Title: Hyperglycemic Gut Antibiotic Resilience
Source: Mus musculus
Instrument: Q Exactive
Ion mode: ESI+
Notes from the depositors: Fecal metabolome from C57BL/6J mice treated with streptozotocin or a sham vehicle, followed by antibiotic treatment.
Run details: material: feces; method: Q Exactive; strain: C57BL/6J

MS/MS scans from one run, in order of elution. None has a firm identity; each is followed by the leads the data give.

{"SpectrumId": "F1", "PrecursorMz": 593.2968, "Charge": "1+", "RtSec": 259, "productMz": [70.065,84.081,86.097,94.065,122.060,136.076,140.070,148.076,164.071,166.086,239.118,287.139,307.165,311.139,312.146,313.152,452.218,593.294], "ab": [15.3,15.8,5.9,6.8,14.0,33.8,24.3,23.3,70.8,28.2,8.2,18.0,14.8,69.7,11.2,15.5,100.0,21.1], "ion": ["C4H8N+","C5H10N+","C5H12N+","C6H8N+","C7H8NO+","C8H10NO+","C7H10NO2+","C9H10NO+","C9H10NO2+","C9H12NO2+","C15H15N2O+","C16H19N2O3+","C16H23N2O4+","C18H19N2O3+","C18H20N2O3+•","C15H23NO6+•","C25H30N3O5+ loss of C7H11NO2","C32H41N4O7+ precursor"]}
Result: Ion C32H41N4O7+, likely [M+H]+ of C32H40N4O7; structure open. Confidence 0.84.

{"SpectrumId": "F2", "PrecursorMz": 437.1714, "Charge": "1+", "RtSec": 259, "productMz": [70.065,72.081,79.054,84.081,86.096,91.054,105.070,116.071,290.211,306.054,316.060,318.051,321.075,349.072,366.096,378.097,420.144,437.170], "ab": [17.4,86.8,5.2,32.5,7.5,5.1,5.5,5.3,5.3,17.1,6.1,10.8,5.7,21.7,8.8,90.4,85.9,100.0], "ion": ["C4H8N+","C4H10N+","C6H7+","C5H10N+","C5H12N+","C7H7+","C8H9+","C5H10NO2+","","","","C19H10O5+•","C19H13O5+ loss of C5H12N2O","C20H13O6+ loss of C4H12N2","C20H16NO6+ loss of C4H9N","C21H16NO6+ loss of C3H9N","C24H22NO6+ loss of NH3","C24H25N2O6+ precursor"]}
Result: Ion C24H25N2O6+, likely [M+H]+ of C24H24N2O6; structure open. Confidence 0.85.

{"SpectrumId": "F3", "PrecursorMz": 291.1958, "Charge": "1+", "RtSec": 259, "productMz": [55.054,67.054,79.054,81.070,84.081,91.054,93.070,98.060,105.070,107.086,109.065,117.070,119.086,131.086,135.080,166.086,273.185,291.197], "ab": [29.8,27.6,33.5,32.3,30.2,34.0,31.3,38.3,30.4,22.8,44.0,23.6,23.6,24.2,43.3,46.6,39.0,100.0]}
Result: Losses from the precursor: H2O to 273.185. By mass alone: 131.086 C10H11+, 119.086 C9H11+, 117.070 C9H9+, 109.065 C7H9O+, 107.086 C8H11+, 105.070 C8H9+, 98.060 C5H8NO+, 93.070 C7H9+, 91.054 C7H7+, 84.081 C5H10N+, 81.070 C6H9+, 79.054 C6H7+, 67.054 C5H7+, 55.054 C4H7+. Commonly read as 91.054 (benzyl or tropylium), 84.081 (lysine or pipecolate immonium), though other structures fit. No formula scored well. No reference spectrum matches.

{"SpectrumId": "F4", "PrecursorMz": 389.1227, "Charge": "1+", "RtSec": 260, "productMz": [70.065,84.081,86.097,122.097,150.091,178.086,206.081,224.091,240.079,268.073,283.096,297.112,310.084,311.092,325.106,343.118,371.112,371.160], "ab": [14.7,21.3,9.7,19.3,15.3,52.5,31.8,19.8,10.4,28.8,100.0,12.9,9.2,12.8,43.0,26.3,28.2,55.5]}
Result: Losses from the precursor: H2O to 371.112, CH2O2 to 343.118, CH2O2 + H2O to 325.106. By mass alone: 150.091 C9H12NO+, 122.097 C8H12N+, 86.097 C5H12N+, 84.081 C5H10N+, 70.065 C4H8N+. Commonly read as 84.081 (lysine or pipecolate immonium), though other structures fit. No formula scored well. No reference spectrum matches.

{"SpectrumId": "F5", "PrecursorMz": 457.2345, "Charge": "1+", "RtSec": 261, "productMz": [70.065,72.081,84.081,86.096,87.044,98.060,107.049,116.070,125.107,126.091,130.087,143.118,144.102,149.060,206.118,291.170,292.154,309.181], "ab": [15.5,6.0,17.0,20.0,9.0,18.5,100.0,10.6,16.2,70.0,7.5,14.7,45.0,9.7,83.6,42.3,16.2,40.0], "ion": ["C4H8N+","C4H10N+","C5H10N+","C5H12N+","C4H7O2+","C5H8NO+","C7H7O+","C5H10NO2+","C7H13N2+","C7H12NO+","C6H12NO2+","C7H15N2O+","C7H14NO2+","C9H9O2+","C12H16NO2+","C16H23N2O3+ loss of C9H10O3","C16H22NO4+ loss of C9H11NO2","C16H25N2O4+ loss of C9H8O2"]}
Result: Ion formula probably C25H33N2O6+. Confidence 0.50.
Ranked candidates for C25H32N2O6 [M+H]+: O=C(O)CCCN(CCCNC(=O)CCc1ccc(O)cc1)C(=O)CCc1ccc(O)cc1 (in silico): 12%; something else: 88%

{"SpectrumId": "F6", "PrecursorMz": 303.1703, "Charge": "1+", "RtSec": 261, "productMz": [56.050,67.054,81.070,84.081,86.097,91.054,124.076,174.091,180.102,243.112,257.127,257.165,285.124,303.171], "ab": [4.1,4.0,3.9,100.0,4.4,3.3,3.3,8.1,14.8,3.1,7.5,15.7,11.1,17.7], "ion": ["C3H6N+","","","C5H10N+","C5H12N+","","","C11H12NO+ loss of C6H11NO2","C10H14NO2+ loss of C7H9NO","","C15H17N2O2+ loss of C2H6O","C16H21N2O+ loss of CH2O2","","C17H23N2O3+ precursor"]}
Result: The ion is C17H23N2O3+. A better scan would help confirm this. Confidence 0.95.

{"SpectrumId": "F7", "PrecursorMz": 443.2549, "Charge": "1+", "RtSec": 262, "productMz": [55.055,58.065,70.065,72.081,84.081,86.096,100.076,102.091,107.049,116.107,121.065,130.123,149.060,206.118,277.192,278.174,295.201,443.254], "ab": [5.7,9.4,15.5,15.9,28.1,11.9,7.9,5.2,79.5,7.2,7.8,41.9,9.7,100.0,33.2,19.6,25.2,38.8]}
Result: Ranked ion formulas (unconfirmed): C25H35N2O5+ 0.63. If right, neutral C25H34N2O5, [M+H]+. Under C25H35N2O5+: main product ions: 295.201 C16H27N2O3+, 278.174 C16H24NO3+, 277.192 C16H25N2O2+, 206.118 C12H16NO2+, 149.060 C9H9O2+, 130.123 C7H16NO+, 121.065 C8H9O+, 116.107 C6H14NO+, 107.049 C7H7O+, 102.091 C5H12NO+, 100.076 C5H10NO+, 86.096 C5H12N+, 84.081 C5H10N+, 72.081 C4H10N+, 70.065 C4H8N+, 58.065 C3H8N+, 55.055 C4H7+. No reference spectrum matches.

{"SpectrumId": "F8", "PrecursorMz": 484.2804, "Charge": "1+", "RtSec": 263, "productMz": [58.065,70.065,72.044,72.081,84.081,100.076,107.049,110.071,114.091,149.060,171.149,205.134,206.118,277.190,318.217,319.202,336.227,484.281], "ab": [5.1,17.6,3.9,12.9,13.6,11.3,66.0,7.6,14.6,9.7,6.9,10.2,100.0,17.3,72.3,6.9,19.0,28.3], "ion": ["C3H8N+","C4H8N+","","C4H10N+","C5H10N+","C5H10NO+","C7H7O+","C5H8N3+","C6H12NO+","C9H9O2+","C9H19N2O+","C12H17N2O+","C12H16NO2+","C16H25N2O2+","C18H28N3O2+ loss of C9H10O3","C18H27N2O3+ loss of C9H11NO2","C18H30N3O3+ loss of C9H8O2","C27H38N3O5+ precursor"]}
Result: Tentatively CC(=O)NCCCCN(CCCNC(=O)CCc1ccc(O)cc1)C(=O)CCc1ccc(O)cc1 (C27H37N3O5, [M+H]+). Confidence 0.63.
Ranked candidates for C27H37N3O5 [M+H]+: CC(=O)NCCCCN(CCCNC(=O)CCc1ccc(O)cc1)C(=O)CCc1ccc(O)cc1: 63%; something else: 37%
